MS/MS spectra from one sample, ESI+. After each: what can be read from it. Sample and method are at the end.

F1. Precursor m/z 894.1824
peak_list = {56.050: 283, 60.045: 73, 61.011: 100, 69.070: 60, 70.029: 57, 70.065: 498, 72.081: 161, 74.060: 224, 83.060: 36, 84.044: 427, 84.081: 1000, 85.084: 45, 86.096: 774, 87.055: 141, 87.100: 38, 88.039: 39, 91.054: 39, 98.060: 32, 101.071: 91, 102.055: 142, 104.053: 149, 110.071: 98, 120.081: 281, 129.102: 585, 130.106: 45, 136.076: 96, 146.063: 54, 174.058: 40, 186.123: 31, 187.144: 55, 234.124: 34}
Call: Fragments with one fitting formula: 110.071 C5H8N3+, 102.055 C4H8NO2+, 101.071 C4H9N2O+, 87.055 C3H7N2O+, 86.096 C5H12N+, 84.081 C5H10N+, 84.044 C4H6NO+, 74.060 C3H8NO+, 72.081 C4H10N+, 70.065 C4H8N+, 70.029 C3H4NO+, 69.070 C5H9+, 60.045 C2H6NO+, 56.050 C3H6N+. Eluted at 6.0 min.

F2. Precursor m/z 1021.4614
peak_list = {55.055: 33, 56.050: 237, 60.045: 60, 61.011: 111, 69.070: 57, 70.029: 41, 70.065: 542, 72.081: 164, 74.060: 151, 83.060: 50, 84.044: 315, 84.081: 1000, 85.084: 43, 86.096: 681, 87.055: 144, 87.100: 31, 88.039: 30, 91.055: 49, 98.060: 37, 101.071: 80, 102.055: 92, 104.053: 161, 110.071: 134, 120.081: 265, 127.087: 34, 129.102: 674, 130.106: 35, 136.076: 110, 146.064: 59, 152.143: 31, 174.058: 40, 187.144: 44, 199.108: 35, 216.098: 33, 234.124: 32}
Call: Fragments with one fitting formula: 110.071 C5H8N3+, 102.055 C4H8NO2+, 101.071 C4H9N2O+, 87.055 C3H7N2O+, 86.096 C5H12N+, 84.081 C5H10N+, 84.044 C4H6NO+, 83.060 C4H7N2+, 74.060 C3H8NO+, 72.081 C4H10N+, 70.065 C4H8N+, 69.070 C5H9+, 60.045 C2H6NO+, 56.050 C3H6N+. Eluted at 6.0 min.

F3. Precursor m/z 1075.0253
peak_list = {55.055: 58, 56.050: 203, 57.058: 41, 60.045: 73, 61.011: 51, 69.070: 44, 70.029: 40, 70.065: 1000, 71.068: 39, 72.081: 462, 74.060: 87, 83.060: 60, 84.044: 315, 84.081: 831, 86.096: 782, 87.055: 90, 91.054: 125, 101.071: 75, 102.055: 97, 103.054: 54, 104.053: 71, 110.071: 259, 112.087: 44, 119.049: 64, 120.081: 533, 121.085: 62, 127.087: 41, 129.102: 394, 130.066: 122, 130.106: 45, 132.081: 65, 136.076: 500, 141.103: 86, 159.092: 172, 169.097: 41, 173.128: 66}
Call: Fragments with one fitting formula: 159.092 C10H11N2+, 141.103 C7H13N2O+, 132.081 C9H10N+, 130.066 C9H8N+, 103.054 C8H7+, 102.055 C4H8NO2+, 101.071 C4H9N2O+, 91.054 C7H7+, 87.055 C3H7N2O+, 86.096 C5H12N+, 84.081 C5H10N+, 84.044 C4H6NO+, 83.060 C4H7N2+, 74.060 C3H8NO+, 72.081 C4H10N+, 70.065 C4H8N+, 60.045 C2H6NO+, 56.050 C3H6N+, 55.055 C4H7+. Eluted at 6.0 min.

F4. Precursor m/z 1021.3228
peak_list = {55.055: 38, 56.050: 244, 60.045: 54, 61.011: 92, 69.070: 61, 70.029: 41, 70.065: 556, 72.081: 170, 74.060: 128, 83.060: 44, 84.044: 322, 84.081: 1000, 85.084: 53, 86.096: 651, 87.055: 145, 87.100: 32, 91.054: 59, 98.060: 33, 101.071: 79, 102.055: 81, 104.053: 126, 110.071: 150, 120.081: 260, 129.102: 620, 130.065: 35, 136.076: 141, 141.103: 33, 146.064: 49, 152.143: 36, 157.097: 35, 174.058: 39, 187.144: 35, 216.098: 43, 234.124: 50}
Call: Fragments with one fitting formula: 110.071 C5H8N3+, 102.055 C4H8NO2+, 101.071 C4H9N2O+, 91.054 C7H7+, 87.055 C3H7N2O+, 86.096 C5H12N+, 84.081 C5H10N+, 84.044 C4H6NO+, 74.060 C3H8NO+, 72.081 C4H10N+, 70.065 C4H8N+, 69.070 C5H9+, 60.045 C2H6NO+, 56.050 C3H6N+. Eluted at 6.1 min.

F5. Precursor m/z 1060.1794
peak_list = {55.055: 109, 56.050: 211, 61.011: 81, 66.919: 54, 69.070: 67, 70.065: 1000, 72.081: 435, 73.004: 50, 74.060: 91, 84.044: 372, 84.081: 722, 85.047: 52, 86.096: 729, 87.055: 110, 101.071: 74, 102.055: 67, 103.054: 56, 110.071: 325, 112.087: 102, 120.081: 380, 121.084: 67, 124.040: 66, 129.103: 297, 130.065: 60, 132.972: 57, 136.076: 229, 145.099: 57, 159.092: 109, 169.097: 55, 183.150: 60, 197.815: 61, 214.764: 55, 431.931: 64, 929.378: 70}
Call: Fragments with one fitting formula: 130.065 C9H8N+, 124.040 C6H6NO2+, 112.087 C5H10N3+, 110.071 C5H8N3+, 103.054 C8H7+, 102.055 C4H8NO2+, 101.071 C4H9N2O+, 87.055 C3H7N2O+, 86.096 C5H12N+, 84.081 C5H10N+, 84.044 C4H6NO+, 74.060 C3H8NO+, 72.081 C4H10N+, 70.065 C4H8N+, 69.070 C5H9+, 56.050 C3H6N+, 55.055 C4H7+. Eluted at 6.0 min.

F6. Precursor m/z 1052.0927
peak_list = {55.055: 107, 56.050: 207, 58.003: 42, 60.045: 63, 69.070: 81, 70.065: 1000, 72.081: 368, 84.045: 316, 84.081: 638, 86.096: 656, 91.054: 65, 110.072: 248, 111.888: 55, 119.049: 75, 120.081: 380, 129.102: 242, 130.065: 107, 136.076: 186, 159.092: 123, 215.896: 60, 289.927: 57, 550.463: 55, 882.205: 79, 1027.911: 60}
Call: Fragments with one fitting formula: 159.092 C10H11N2+, 130.065 C9H8N+, 91.054 C7H7+, 86.096 C5H12N+, 84.081 C5H10N+, 84.045 C4H6NO+, 72.081 C4H10N+, 70.065 C4H8N+, 69.070 C5H9+, 60.045 C2H6NO+, 56.050 C3H6N+, 55.055 C4H7+. Eluted at 6.1 min.

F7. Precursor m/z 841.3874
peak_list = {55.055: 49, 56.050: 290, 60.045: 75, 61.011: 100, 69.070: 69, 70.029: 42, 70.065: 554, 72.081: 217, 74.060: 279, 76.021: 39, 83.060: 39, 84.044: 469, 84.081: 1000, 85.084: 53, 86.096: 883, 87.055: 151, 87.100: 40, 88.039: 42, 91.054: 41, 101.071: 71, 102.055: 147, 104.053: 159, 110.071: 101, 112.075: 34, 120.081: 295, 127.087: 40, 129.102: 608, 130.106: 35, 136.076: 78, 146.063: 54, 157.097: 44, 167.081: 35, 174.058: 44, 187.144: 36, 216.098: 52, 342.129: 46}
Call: Fragments with one fitting formula: 110.071 C5H8N3+, 102.055 C4H8NO2+, 101.071 C4H9N2O+, 87.055 C3H7N2O+, 86.096 C5H12N+, 84.081 C5H10N+, 84.044 C4H6NO+, 74.060 C3H8NO+, 72.081 C4H10N+, 70.065 C4H8N+, 69.070 C5H9+, 60.045 C2H6NO+, 56.050 C3H6N+. Eluted at 6.0 min.

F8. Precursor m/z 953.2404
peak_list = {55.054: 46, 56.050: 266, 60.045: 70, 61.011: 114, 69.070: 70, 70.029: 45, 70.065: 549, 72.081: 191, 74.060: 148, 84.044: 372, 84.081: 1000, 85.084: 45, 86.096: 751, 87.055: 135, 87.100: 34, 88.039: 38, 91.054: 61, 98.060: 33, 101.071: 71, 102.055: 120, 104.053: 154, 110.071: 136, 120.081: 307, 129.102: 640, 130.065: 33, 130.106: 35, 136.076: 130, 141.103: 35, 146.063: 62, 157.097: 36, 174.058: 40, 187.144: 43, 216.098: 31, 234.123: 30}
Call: Fragments with one fitting formula: 110.071 C5H8N3+, 102.055 C4H8NO2+, 101.071 C4H9N2O+, 91.054 C7H7+, 87.055 C3H7N2O+, 86.096 C5H12N+, 84.081 C5H10N+, 84.044 C4H6NO+, 74.060 C3H8NO+, 72.081 C4H10N+, 70.065 C4H8N+, 69.070 C5H9+, 60.045 C2H6NO+, 56.050 C3H6N+. Eluted at 6.0 min.

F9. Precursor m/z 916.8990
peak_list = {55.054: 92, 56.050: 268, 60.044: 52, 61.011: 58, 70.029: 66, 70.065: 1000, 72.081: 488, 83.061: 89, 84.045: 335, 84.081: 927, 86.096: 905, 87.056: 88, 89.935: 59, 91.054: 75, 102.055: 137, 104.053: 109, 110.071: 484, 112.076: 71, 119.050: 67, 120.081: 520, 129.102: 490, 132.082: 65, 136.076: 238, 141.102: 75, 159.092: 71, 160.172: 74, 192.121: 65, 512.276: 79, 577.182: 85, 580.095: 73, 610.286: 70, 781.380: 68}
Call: Fragments with one fitting formula: 159.092 C10H11N2+, 141.102 C7H13N2O+, 110.071 C5H8N3+, 102.055 C4H8NO2+, 91.054 C7H7+, 87.056 C3H7N2O+, 86.096 C5H12N+, 84.081 C5H10N+, 84.045 C4H6NO+, 83.061 C4H7N2+, 72.081 C4H10N+, 70.065 C4H8N+, 70.029 C3H4NO+, 60.044 C2H6NO+, 56.050 C3H6N+, 55.054 C4H7+. Eluted at 6.1 min.

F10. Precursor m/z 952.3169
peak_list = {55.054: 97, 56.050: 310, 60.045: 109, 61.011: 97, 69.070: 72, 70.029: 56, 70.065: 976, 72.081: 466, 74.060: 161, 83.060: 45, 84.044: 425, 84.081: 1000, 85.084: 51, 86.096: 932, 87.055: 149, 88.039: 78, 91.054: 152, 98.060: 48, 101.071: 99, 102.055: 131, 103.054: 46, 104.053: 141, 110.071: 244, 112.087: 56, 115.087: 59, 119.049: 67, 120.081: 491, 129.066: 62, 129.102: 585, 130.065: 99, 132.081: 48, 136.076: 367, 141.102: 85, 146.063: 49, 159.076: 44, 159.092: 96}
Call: Fragments with one fitting formula: 159.092 C10H11N2+, 130.065 C9H8N+, 129.066 C5H9N2O2+, 115.087 C5H11N2O+, 102.055 C4H8NO2+, 101.071 C4H9N2O+, 91.054 C7H7+, 88.039 C3H6NO2+, 87.055 C3H7N2O+, 86.096 C5H12N+, 84.081 C5H10N+, 84.044 C4H6NO+, 74.060 C3H8NO+, 72.081 C4H10N+, 70.065 C4H8N+, 70.029 C3H4NO+, 69.070 C5H9+, 60.045 C2H6NO+, 56.050 C3H6N+, 55.054 C4H7+. Eluted at 6.0 min.

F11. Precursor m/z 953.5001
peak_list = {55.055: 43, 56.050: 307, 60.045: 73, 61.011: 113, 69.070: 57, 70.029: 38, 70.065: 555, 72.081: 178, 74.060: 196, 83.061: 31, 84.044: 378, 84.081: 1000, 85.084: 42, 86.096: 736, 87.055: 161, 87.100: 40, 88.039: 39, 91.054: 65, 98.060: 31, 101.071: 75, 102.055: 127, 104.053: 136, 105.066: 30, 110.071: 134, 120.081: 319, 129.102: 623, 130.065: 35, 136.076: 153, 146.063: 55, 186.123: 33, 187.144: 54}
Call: Fragments with one fitting formula: 102.055 C4H8NO2+, 101.071 C4H9N2O+, 91.054 C7H7+, 87.055 C3H7N2O+, 86.096 C5H12N+, 84.081 C5H10N+, 84.044 C4H6NO+, 74.060 C3H8NO+, 72.081 C4H10N+, 70.065 C4H8N+, 69.070 C5H9+, 60.045 C2H6NO+, 56.050 C3H6N+. Eluted at 6.0 min.

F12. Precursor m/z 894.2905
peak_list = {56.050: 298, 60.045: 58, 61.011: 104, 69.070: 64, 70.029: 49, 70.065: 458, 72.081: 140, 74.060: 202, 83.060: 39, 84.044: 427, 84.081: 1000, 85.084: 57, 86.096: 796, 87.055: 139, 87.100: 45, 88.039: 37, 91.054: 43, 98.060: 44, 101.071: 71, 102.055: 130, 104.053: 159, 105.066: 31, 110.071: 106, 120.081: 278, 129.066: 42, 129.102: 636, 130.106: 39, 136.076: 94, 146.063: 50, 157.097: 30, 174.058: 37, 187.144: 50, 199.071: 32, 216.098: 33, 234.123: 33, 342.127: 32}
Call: Fragments with one fitting formula: 110.071 C5H8N3+, 102.055 C4H8NO2+, 101.071 C4H9N2O+, 87.055 C3H7N2O+, 86.096 C5H12N+, 84.081 C5H10N+, 84.044 C4H6NO+, 74.060 C3H8NO+, 72.081 C4H10N+, 70.065 C4H8N+, 69.070 C5H9+, 60.045 C2H6NO+, 56.050 C3H6N+. Eluted at 6.1 min.

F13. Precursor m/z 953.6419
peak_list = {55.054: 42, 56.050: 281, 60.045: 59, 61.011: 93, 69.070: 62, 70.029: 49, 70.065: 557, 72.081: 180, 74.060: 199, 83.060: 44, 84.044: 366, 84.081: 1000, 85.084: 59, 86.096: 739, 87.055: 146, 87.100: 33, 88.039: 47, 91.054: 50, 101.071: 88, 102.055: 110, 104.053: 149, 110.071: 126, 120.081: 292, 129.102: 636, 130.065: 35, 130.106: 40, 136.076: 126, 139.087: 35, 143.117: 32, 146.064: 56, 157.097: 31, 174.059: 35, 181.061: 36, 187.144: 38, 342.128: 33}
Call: Fragments with one fitting formula: 102.055 C4H8NO2+, 101.071 C4H9N2O+, 91.054 C7H7+, 87.055 C3H7N2O+, 86.096 C5H12N+, 84.081 C5H10N+, 84.044 C4H6NO+, 74.060 C3H8NO+, 72.081 C4H10N+, 70.065 C4H8N+, 69.070 C5H9+, 60.045 C2H6NO+, 56.050 C3H6N+. Eluted at 6.0 min.

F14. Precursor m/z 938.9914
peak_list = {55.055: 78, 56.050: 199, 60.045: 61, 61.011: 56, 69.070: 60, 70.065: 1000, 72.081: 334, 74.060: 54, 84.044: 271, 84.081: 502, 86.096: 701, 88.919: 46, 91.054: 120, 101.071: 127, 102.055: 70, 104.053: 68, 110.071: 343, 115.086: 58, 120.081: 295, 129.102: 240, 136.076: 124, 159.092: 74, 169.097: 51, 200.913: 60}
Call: Fragments with one fitting formula: 115.086 C5H11N2O+, 110.071 C5H8N3+, 102.055 C4H8NO2+, 101.071 C4H9N2O+, 91.054 C7H7+, 86.096 C5H12N+, 84.081 C5H10N+, 84.044 C4H6NO+, 74.060 C3H8NO+, 72.081 C4H10N+, 70.065 C4H8N+, 69.070 C5H9+, 60.045 C2H6NO+, 56.050 C3H6N+, 55.055 C4H7+. Eluted at 6.0 min.

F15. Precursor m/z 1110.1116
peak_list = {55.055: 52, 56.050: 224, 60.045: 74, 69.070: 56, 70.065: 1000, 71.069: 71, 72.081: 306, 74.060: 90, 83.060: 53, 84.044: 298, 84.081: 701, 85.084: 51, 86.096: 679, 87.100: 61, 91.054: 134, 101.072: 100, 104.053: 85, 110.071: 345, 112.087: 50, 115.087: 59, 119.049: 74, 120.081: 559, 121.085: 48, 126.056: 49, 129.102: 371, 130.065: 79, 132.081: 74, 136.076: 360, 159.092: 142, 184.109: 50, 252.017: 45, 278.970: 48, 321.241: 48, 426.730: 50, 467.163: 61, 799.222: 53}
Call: Fragments with one fitting formula: 159.092 C10H11N2+, 132.081 C9H10N+, 130.065 C9H8N+, 115.087 C5H11N2O+, 110.071 C5H8N3+, 101.072 C4H9N2O+, 91.054 C7H7+, 86.096 C5H12N+, 84.081 C5H10N+, 84.044 C4H6NO+, 83.060 C4H7N2+, 74.060 C3H8NO+, 72.081 C4H10N+, 70.065 C4H8N+, 69.070 C5H9+, 60.045 C2H6NO+, 56.050 C3H6N+, 55.055 C4H7+. Eluted at 6.0 min.

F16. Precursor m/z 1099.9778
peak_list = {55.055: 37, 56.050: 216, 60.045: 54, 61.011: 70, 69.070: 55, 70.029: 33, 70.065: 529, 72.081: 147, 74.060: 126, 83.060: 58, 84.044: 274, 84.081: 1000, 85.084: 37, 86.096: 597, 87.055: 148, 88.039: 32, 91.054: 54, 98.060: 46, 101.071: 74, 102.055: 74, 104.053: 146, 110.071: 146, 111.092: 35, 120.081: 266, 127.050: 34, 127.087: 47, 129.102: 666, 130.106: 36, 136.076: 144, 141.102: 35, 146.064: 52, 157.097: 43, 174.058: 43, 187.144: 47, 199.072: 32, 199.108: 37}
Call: Fragments with one fitting formula: 110.071 C5H8N3+, 102.055 C4H8NO2+, 101.071 C4H9N2O+, 91.054 C7H7+, 87.055 C3H7N2O+, 86.096 C5H12N+, 84.081 C5H10N+, 84.044 C4H6NO+, 83.060 C4H7N2+, 74.060 C3H8NO+, 72.081 C4H10N+, 70.065 C4H8N+, 69.070 C5H9+, 60.045 C2H6NO+, 56.050 C3H6N+. Eluted at 6.0 min.

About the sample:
Organism: Mus musculus
Instrument: Q Exactive
Material: feces
Method: Q Exactive
Strain: C57BL/6J
Dataset: Hyperglycemic Gut Antibiotic Resilience
